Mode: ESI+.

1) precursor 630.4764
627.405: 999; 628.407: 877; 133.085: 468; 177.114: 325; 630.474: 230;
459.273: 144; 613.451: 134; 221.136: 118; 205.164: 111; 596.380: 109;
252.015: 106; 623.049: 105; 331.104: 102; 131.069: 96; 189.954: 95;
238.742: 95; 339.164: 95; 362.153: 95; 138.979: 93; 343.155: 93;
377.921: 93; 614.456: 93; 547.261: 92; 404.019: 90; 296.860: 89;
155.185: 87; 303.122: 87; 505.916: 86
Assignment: Ion formula probably C31H68NO11+. Much of the strong signal is not assigned to this ion. Eluted at 142 s.

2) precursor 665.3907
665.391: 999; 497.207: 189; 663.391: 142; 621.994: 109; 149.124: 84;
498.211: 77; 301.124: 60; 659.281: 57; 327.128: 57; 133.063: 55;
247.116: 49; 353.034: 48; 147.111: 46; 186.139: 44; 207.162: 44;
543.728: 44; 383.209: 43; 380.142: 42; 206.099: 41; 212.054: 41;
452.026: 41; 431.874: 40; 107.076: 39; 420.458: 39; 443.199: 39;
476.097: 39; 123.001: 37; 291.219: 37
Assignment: Not annotated. Eluted at 148 s.

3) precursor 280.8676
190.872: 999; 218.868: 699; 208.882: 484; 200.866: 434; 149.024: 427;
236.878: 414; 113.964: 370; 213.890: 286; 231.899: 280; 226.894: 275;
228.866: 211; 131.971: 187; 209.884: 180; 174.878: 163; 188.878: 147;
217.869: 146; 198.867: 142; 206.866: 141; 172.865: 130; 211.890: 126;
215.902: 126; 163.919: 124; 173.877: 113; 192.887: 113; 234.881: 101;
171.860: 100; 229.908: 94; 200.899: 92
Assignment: Neutral losses: CO2 to 236.878, C2H2O3 to 206.866. Eluted at 210 s.

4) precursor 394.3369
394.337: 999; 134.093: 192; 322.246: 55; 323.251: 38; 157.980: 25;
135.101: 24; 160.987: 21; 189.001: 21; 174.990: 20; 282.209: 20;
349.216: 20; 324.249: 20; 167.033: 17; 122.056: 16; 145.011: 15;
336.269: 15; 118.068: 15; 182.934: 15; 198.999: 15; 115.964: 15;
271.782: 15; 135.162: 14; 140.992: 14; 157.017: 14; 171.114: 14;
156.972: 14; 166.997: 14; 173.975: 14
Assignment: Unassigned. Eluted at 419 s.

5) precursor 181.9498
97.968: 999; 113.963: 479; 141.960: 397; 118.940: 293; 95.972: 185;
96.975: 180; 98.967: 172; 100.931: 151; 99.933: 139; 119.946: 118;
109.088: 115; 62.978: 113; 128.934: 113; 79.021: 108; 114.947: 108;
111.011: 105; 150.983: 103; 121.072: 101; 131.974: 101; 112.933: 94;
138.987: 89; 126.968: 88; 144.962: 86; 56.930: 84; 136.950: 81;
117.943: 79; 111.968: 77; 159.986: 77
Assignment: Reads as inorganic or metal-containing ion. Confidence 0.80. Eluted at 444 s.

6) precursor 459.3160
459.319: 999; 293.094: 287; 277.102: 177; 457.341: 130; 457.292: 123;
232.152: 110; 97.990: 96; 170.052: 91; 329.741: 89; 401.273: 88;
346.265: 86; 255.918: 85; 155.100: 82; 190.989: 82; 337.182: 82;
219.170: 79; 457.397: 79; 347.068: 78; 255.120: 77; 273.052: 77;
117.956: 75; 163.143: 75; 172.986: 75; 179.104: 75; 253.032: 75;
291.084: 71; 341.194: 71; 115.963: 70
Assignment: Unassigned. Eluted at 658 s.

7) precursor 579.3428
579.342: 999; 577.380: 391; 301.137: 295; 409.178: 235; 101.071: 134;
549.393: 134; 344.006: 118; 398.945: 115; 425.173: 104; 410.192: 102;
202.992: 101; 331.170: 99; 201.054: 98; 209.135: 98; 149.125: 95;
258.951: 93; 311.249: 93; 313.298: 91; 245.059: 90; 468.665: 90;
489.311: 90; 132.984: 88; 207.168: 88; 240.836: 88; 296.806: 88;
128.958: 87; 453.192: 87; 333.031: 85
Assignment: No confident match or formula. Eluted at 876 s.

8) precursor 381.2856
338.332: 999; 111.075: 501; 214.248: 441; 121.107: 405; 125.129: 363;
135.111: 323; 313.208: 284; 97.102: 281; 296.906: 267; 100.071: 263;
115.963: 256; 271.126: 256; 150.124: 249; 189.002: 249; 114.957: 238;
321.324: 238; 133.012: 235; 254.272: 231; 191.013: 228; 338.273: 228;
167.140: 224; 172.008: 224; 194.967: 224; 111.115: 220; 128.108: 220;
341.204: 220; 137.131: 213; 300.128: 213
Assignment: No confident match or formula. Eluted at 890 s.

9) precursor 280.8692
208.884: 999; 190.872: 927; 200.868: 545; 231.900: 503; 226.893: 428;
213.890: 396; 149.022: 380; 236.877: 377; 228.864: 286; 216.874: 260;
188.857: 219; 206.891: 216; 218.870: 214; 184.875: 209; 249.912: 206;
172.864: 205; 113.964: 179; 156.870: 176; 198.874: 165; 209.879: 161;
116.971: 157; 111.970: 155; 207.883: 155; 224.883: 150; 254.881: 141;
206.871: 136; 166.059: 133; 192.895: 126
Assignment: Ion formula probably C4H3BrKO7+. Much of the strong signal is not assigned to this ion. Eluted at 927 s.

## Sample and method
Acquired on: maXis
Run type: blank
Method: aqueous extract, maXis
Dataset: Human dataset
